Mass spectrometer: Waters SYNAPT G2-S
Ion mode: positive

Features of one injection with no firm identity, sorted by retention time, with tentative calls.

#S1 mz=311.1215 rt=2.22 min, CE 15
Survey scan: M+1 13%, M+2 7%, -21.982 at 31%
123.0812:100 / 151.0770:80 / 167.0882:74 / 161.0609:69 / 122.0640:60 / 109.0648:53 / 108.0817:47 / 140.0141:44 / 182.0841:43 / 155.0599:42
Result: The ion is C12H20N2NaO6+. Another ion of the same compound would help confirm this.

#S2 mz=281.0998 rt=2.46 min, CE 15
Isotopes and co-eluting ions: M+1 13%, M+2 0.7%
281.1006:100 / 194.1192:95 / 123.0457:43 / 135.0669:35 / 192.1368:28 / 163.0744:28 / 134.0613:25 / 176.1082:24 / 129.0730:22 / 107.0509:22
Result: Not annotated.

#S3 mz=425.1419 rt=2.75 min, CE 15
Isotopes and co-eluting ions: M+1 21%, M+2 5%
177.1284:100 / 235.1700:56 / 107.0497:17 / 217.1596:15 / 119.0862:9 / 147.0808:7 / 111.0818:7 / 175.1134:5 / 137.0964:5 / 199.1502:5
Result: By mass alone: 119.0862 C9H11+, 111.0818 C7H11O+.

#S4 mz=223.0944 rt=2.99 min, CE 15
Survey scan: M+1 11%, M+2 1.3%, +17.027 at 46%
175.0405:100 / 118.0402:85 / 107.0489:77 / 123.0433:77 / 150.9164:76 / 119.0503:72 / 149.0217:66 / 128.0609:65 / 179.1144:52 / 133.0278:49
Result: Ranked ion formulas (unconfirmed): C12H15O4+, score 0.69. If right, neutral C12H14O4, [M+H]+. Under C12H15O4+: main product ions: 175.0405 C10H7O3+, 133.0278 C8H5O2+, 123.0433 C7H7O2+, 119.0503 C8H7O+, 107.0489 C7H7O+.

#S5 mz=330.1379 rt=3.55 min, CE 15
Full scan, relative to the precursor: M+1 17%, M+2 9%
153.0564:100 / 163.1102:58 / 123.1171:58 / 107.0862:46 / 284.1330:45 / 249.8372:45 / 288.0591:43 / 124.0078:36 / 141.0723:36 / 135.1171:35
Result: Ion C15H24NO5S+, likely [M+H]+ of C15H23NO5S; structure open. Likely class: Carboxylic acids and derivatives. A better scan would help confirm this.
Peak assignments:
107.0862 C8H11+
123.1171 C9H15+
124.0078 C2H6NO3S+
135.1171 C10H15+
141.0723 C8H13S+
284.1330 C14H22NO3S+

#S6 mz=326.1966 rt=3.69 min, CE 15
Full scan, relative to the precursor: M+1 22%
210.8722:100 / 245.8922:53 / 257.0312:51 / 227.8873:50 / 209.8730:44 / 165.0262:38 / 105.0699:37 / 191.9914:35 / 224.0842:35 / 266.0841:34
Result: By mass alone: 105.0699 C8H9+.

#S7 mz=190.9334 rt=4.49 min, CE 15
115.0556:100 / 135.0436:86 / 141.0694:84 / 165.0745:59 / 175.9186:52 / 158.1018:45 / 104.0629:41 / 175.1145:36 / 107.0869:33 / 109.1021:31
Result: No confident match or formula. The spectrum may be mixed.

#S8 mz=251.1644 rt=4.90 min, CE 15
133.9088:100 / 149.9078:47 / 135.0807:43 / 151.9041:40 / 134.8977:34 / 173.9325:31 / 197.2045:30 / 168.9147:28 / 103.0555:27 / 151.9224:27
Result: Best ion formula, uncertain: C15H23O3+. Much of the strong signal is not assigned to this ion. The spectrum may be mixed.

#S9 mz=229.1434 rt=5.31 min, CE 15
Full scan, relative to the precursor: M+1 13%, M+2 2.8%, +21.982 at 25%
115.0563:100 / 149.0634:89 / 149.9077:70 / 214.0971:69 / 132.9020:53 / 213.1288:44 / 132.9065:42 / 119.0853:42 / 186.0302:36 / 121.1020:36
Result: By mass alone: 121.1020 C9H13+.

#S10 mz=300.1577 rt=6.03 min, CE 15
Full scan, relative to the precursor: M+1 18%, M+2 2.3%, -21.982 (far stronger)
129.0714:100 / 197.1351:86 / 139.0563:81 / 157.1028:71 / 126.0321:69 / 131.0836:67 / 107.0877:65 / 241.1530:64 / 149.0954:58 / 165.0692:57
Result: Best ion formula, uncertain: C16H23NNaO3+. Another ion of the same compound would help confirm this. Much of the strong signal is not assigned to this ion.

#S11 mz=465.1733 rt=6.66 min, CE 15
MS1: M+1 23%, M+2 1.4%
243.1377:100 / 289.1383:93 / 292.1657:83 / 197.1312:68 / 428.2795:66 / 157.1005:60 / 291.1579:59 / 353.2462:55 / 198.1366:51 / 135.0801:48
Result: No confident match or formula.

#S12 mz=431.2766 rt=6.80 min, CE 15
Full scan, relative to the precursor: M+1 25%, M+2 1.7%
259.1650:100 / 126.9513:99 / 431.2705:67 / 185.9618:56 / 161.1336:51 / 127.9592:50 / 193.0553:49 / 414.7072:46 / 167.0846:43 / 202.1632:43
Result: By mass alone: 161.1336 C12H17+.

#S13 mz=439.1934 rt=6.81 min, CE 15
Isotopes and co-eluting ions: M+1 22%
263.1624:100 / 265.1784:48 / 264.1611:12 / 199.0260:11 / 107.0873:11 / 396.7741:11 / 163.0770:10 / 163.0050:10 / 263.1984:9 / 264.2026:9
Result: Best ion formula, uncertain: C20H32NaO9+. The call may need more than this one scan.
Peak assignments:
263.1624 C14H24NaO3+
263.1984 C15H28NaO2+

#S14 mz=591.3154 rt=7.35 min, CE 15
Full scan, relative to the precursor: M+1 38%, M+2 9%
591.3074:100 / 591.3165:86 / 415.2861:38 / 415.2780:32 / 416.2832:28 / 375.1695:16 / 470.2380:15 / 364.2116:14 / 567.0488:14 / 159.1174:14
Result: The ion is C30H48NaO10+. A better scan would help confirm this.

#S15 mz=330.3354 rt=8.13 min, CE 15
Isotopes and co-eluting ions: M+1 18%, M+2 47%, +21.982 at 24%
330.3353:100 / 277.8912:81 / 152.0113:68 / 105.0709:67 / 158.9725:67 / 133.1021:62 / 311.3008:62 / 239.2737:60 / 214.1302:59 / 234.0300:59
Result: Best ion formula, uncertain: C20H44NO2+. A better scan would help confirm this. Much of the strong signal is not assigned to this ion.
